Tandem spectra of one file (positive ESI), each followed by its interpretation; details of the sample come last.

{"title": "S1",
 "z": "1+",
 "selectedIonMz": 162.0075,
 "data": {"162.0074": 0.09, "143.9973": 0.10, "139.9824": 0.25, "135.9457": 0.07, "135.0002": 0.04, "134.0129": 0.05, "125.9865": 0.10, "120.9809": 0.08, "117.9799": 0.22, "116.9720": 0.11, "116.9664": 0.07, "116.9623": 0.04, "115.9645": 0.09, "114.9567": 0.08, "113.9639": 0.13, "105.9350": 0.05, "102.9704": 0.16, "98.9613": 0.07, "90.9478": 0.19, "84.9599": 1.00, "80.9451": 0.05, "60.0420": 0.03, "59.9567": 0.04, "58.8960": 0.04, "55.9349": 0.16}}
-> Likely inorganic or metal-containing ion. Estimated probability 0.80. Eluted at 10.8 min.

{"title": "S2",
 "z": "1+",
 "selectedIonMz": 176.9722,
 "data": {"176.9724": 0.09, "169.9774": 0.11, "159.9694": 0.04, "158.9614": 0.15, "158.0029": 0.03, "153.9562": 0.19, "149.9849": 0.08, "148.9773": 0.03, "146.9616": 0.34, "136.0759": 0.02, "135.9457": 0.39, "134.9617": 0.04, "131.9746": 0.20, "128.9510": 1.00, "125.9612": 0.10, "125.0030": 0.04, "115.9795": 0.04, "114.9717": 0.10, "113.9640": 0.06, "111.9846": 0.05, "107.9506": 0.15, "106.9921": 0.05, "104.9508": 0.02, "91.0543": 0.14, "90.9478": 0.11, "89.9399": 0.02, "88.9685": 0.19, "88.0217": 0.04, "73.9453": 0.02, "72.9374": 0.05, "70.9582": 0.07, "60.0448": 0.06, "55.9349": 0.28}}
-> Likely inorganic or metal-containing ion. Estimated probability 0.80. Eluted at 10.9 min.

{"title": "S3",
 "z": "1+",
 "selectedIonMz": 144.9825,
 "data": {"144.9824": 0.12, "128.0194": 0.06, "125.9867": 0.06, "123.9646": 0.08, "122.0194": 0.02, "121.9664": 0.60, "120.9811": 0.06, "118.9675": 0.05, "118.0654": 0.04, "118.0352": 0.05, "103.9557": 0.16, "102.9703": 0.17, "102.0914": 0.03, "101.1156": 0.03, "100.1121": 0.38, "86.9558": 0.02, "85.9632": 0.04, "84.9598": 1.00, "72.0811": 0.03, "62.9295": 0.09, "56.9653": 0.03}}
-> Likely inorganic or metal-containing ion. Estimated probability 0.80. Eluted at 10.8 min.

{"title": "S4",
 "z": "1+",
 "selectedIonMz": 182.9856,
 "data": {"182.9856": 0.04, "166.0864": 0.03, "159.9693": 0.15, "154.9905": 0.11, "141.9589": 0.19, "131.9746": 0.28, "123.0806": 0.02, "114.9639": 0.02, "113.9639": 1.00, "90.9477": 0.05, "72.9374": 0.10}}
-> Likely inorganic or metal-containing ion. Estimated probability 0.80. Eluted at 10.8 min.

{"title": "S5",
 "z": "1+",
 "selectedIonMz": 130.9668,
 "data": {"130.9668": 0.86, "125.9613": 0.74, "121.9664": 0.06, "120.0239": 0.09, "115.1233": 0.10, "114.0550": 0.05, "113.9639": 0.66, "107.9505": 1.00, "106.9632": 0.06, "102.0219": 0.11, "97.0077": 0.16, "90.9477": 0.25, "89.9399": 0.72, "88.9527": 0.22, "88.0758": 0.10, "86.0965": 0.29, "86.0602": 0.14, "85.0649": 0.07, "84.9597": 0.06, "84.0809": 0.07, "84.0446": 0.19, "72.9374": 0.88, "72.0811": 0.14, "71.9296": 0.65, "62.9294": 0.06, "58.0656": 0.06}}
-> Probably not a sample metabolite as such: iron adduct ion, FeC2H5NO2+. Estimated probability 0.97. Eluted at 10.8 min.

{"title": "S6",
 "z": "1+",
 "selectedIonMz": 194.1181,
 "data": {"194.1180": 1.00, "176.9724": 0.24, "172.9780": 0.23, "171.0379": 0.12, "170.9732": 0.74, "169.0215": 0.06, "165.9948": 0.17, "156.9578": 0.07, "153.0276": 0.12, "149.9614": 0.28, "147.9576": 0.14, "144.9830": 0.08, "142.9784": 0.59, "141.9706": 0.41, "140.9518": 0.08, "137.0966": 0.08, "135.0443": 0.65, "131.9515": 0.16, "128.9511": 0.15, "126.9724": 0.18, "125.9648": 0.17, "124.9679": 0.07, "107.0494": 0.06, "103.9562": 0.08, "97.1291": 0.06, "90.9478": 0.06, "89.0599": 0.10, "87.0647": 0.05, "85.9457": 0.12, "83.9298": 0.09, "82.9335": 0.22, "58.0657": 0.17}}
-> Tentative composition C11H16NO2+. Some main peaks are unassigned, so the spectrum may be mixed. Eluted at 10.8 min.

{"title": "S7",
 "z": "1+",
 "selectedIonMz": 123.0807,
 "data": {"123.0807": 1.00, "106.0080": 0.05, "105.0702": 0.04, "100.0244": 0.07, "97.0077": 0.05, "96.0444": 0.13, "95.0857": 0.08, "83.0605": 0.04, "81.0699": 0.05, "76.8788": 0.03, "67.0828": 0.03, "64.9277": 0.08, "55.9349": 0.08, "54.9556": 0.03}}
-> The ion is C8H11O+. This scan alone may not settle the call. Eluted at 10.8 min.

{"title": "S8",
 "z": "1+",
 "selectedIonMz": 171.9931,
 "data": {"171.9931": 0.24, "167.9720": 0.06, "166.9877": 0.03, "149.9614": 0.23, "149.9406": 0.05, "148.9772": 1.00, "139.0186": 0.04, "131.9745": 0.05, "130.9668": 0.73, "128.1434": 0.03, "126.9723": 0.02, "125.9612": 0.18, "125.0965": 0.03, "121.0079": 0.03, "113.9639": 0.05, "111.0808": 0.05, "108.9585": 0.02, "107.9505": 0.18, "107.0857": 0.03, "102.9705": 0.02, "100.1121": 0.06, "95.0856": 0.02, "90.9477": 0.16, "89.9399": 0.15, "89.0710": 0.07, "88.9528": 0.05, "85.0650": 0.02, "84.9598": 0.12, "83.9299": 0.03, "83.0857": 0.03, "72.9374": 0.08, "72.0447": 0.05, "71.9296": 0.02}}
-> Likely inorganic or metal-containing ion. Estimated probability 0.80. Eluted at 10.8 min.

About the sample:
MS platform: Q Exactive
Run type: blank
Project: Nicotine Feeding Response Metabolomics
